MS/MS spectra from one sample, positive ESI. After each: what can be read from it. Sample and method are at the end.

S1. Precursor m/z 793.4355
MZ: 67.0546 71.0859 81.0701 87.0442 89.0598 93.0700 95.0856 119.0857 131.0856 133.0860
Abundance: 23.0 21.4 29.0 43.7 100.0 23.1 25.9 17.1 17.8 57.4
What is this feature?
Low-mass fragments fit 131.0856 C10H11+, 95.0856 C7H11+, 93.0700 C7H9+, 89.0598 C4H9O2+, 87.0442 C4H7O2+, 81.0701 C6H9+, 71.0859 C5H11+, 67.0546 C5H7+. Commonly read as 89.0598 (polyethylene glycol unit), though other structures fit. No formula scored well. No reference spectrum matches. Eluted at 447 s.

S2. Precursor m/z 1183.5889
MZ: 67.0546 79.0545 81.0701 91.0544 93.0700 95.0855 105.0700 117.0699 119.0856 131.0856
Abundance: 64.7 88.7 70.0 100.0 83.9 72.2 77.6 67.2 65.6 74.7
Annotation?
Low-mass fragments fit 131.0856 C10H11+, 117.0699 C9H9+, 105.0700 C8H9+, 95.0855 C7H11+, 93.0700 C7H9+, 91.0544 C7H7+, 81.0701 C6H9+, 79.0545 C6H7+. Commonly read as 91.0544 (benzyl or tropylium), though other structures fit. No formula scored well. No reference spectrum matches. Eluted at 443 s.

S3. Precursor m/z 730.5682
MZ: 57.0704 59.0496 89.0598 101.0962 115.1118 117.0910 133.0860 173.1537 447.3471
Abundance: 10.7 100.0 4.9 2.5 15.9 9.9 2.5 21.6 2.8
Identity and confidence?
C37H80NO12+; most likely C37H76O12 as [M+NH4]+. No structure assigned. Eluted at 445 s.
Chance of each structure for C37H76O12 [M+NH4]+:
CCCCOCC(C)OCC(C)OCC(C)OCC(C)OCC(C)OCC(C)OCC(C)OCC(C)OCC(C)OCC(C)OCC(C)O 0.20
CCCCOC(C)COC(C)COC(C)COC(C)COC(C)COC(C)COC(C)COC(C)COC(C)COC(C)COC(C)CO 0.11
none of these 0.69

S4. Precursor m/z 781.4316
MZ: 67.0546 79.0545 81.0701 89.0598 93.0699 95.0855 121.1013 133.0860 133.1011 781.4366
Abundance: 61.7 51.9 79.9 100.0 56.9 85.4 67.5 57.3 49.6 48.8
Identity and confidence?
Low-mass fragments fit 95.0855 C7H11+, 93.0699 C7H9+, 89.0598 C4H9O2+, 81.0701 C6H9+, 79.0545 C6H7+, 67.0546 C5H7+. Commonly read as 89.0598 (polyethylene glycol unit), though other structures fit. No formula scored well. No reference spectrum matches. Eluted at 447 s.

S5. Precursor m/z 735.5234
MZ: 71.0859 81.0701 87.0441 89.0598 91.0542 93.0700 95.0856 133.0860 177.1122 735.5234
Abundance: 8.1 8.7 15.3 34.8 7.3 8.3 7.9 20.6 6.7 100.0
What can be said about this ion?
C37H76NaO12+; most likely C37H76O12 as [M+Na]+. No structure assigned. Class: Organooxygen compounds. This ion alone may not settle the call. Eluted at 445 s.

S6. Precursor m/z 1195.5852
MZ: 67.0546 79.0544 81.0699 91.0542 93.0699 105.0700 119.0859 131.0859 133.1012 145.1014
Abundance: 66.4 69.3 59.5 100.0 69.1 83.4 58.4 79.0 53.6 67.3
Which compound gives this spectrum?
Low-mass fragments fit 145.1014 C11H13+, 131.0859 C10H11+, 105.0700 C8H9+, 93.0699 C7H9+, 91.0542 C7H7+, 81.0699 C6H9+, 79.0544 C6H7+, 67.0546 C5H7+. Commonly read as 91.0542 (benzyl or tropylium), though other structures fit. No formula scored well. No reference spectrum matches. Eluted at 446 s.

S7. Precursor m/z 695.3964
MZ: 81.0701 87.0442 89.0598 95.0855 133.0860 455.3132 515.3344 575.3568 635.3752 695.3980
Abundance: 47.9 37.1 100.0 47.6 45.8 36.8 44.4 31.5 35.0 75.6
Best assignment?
Neutral losses: C2H4O2 to 635.3752, C6H12O6 to 515.3344. Low-mass fragments fit 95.0855 C7H11+, 89.0598 C4H9O2+, 87.0442 C4H7O2+, 81.0701 C6H9+. Commonly read as 89.0598 (polyethylene glycol unit), though other structures fit. Ranked ion formulas (unconfirmed): C32H59N2O14+, score 0.21. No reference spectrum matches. Eluted at 445 s.

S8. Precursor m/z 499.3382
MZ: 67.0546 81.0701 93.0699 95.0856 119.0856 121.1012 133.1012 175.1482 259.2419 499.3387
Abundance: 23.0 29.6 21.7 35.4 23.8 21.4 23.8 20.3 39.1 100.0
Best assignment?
Best ion formula, uncertain: C29H48NaO5+. This ion alone may not settle the call. Eluted at 444 s.

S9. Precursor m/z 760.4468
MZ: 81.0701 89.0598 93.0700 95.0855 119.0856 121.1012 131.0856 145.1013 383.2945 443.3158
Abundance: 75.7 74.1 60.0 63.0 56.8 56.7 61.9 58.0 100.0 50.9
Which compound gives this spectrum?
Low-mass fragments fit 145.1013 C11H13+, 131.0856 C10H11+, 119.0856 C9H11+, 95.0855 C7H11+, 93.0700 C7H9+, 89.0598 C4H9O2+, 81.0701 C6H9+. Commonly read as 89.0598 (polyethylene glycol unit), though other structures fit. No formula scored well. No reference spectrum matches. Eluted at 443 s.

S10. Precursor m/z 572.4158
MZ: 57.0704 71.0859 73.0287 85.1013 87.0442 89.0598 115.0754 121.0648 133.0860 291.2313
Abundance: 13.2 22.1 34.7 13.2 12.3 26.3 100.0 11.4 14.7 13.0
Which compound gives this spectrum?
C31H58NO8+; most likely C31H54O8 as [M+NH4]+. No structure assigned. Eluted at 445 s.
Chance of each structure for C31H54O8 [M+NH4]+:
CCCCCCCCCc1ccc(OCCOCCOCCOCCOCCOCCOC(=O)CCC)cc1 0.20
C=COCCOCCOCCOCCOCCOCCOCCOc1ccc(CCCCCCCCC)cc1 0.07
none of these 0.73

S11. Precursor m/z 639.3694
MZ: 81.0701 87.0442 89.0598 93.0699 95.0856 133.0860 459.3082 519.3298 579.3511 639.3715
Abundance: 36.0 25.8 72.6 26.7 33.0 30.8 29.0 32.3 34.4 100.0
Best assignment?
Neutral losses: C2H4O2 to 579.3511, C6H12O6 to 459.3082. Low-mass fragments fit 95.0856 C7H11+, 93.0699 C7H9+, 89.0598 C4H9O2+, 87.0442 C4H7O2+, 81.0701 C6H9+. Commonly read as 89.0598 (polyethylene glycol unit), though other structures fit. Ranked ion formulas (unconfirmed): C32H56NaO11+, score 0.15. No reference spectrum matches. Eluted at 443 s.

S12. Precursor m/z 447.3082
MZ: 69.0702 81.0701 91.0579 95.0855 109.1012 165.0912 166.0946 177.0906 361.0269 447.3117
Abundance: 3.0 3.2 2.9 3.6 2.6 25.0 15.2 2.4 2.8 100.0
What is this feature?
Low-mass fragments fit 109.1012 C8H13+, 95.0855 C7H11+, 81.0701 C6H9+, 69.0702 C5H9+. No formula scored well. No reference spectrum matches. Eluted at 445 s.

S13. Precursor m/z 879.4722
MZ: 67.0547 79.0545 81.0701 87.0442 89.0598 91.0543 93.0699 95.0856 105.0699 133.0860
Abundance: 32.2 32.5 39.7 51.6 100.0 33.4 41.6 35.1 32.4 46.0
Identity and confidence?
Best ion formula, uncertain: C44H72NaO16+. This ion alone may not settle the call. Eluted at 447 s.

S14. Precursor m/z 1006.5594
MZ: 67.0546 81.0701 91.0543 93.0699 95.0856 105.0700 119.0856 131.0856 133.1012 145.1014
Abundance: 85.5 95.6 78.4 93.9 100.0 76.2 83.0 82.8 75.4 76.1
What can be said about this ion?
C49H84NO20+; most likely C49H80O20 as [M+NH4]+. No structure assigned. Eluted at 443 s.

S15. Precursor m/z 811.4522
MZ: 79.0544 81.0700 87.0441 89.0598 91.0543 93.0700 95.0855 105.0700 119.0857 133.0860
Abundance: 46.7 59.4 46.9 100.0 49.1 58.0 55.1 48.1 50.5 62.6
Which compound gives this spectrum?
Low-mass fragments fit 119.0857 C9H11+, 105.0700 C8H9+, 95.0855 C7H11+, 93.0700 C7H9+, 91.0543 C7H7+, 89.0598 C4H9O2+, 87.0441 C4H7O2+, 81.0700 C6H9+. Commonly read as 91.0543 (benzyl or tropylium), 89.0598 (polyethylene glycol unit), though other structures fit. No formula scored well. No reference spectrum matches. Eluted at 444 s.

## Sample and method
Organism: Homo sapiens
Instrument: Q Exactive
Study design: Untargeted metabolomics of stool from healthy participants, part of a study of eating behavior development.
Material: stool
Clinical group: healthy
Method: C18 RP-UHPLC, Q Exactive, positive mode
Extract: ethanol-water (9:1)
Study: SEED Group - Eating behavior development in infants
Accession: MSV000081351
